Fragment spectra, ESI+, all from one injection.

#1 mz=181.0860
strong (>30%): 57.9347 91.0540 [C7H7+ (loss of C3H6O3)] 98.9612 137.0597 [C8H9O2+ (loss of C2H4O)] 148.0519 [C9H8O2+•]
medium (5-30%): 54.9468 65.0385 [C5H5+ (loss of C5H8O3)] 67.0540 [C5H7+ (loss of C5H6O3)] 70.9416 77.0383 [C6H5+ (loss of C4H8O3)] 78.0462 [C6H6+•] 79.0540 [C6H7+ (loss of C4H6O3)] 81.0334 [C5H5O+ (loss of C5H8O2)] 89.0384 [C7H5+ (loss of C3H8O3)] 90.0462 95.0489 [C6H7O+ (loss of C4H6O2)] 105.0334 [C7H5O+ (loss of C3H8O2)] 106.0412 107.0490 [C7H7O+ (loss of C3H6O2)] 108.0568 [C7H8O+•] 109.0647 [C7H9O+ (loss of C3H4O2)] 111.9682 116.9718 120.0568 121.0647 [C8H9O+ (loss of C2H4O2)] 123.0440 [C7H7O2+ (loss of C3H6O)] 135.0437 [C8H7O2+ (loss of C2H6O)] 136.0518 [C8H8O2+•] 138.0677 [C8H10O2+•] 151.0389 [C8H7O3+ (loss of C2H6)] 165.0547 [C9H9O3+ (loss of CH4)] 181.0861 [precursor]
weak (<5%): 80.0619 88.9522 118.0411 166.0622
Assignment: Tentatively 3,4,5-Trimethoxybenzyl alcohol, COc1cc(CO)cc(OC)c1OC or a related isomer (C10H14O4, [M+H-H2O]+). Retention time: 8.0 min.
Ranked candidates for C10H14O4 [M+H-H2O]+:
3,4,5-Trimethoxybenzyl alcohol, COc1cc(CO)cc(OC)c1OC (0.35)
none of these (0.65)

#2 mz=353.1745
strong (>30%): 151.0752 [C9H11O2+] 165.0912 [C10H13O2+ (loss of C12H12O2)] 166.0945 177.0912 [C11H13O2+ (loss of C11H12O2)] 178.0947
medium (5-30%): 146.0724 147.0763 150.0675 152.0789 189.0910 [C12H13O2+ (loss of C10H12O2)] 190.0945 201.0903 [C13H13O2+ (loss of C9H12O2)] 323.1589
weak (<5%): 121.0649 [C8H9O+] 136.0524 137.0553 202.0943 216.1087 308.1357
Assignment: Tentative composition C22H25O4+. A better scan would help confirm this. Retention time: 8.1 min.

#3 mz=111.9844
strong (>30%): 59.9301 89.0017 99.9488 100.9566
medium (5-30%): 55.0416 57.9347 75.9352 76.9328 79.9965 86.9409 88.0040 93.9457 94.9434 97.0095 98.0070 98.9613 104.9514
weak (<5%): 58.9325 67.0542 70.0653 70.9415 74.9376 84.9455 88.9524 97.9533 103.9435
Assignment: Reads as inorganic or metal-containing ion. Retention time: 8.1 min.

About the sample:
Organism or sample type: Piper
Mass spectrometer: Orbitrap ID-X
Preparation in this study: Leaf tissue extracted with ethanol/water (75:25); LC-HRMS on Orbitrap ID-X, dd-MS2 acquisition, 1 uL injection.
Extract: ethanol/water 75:25
Method: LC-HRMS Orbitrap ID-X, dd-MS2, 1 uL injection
Material: leaf
Project: Piper Plants LC-HRMS Screening
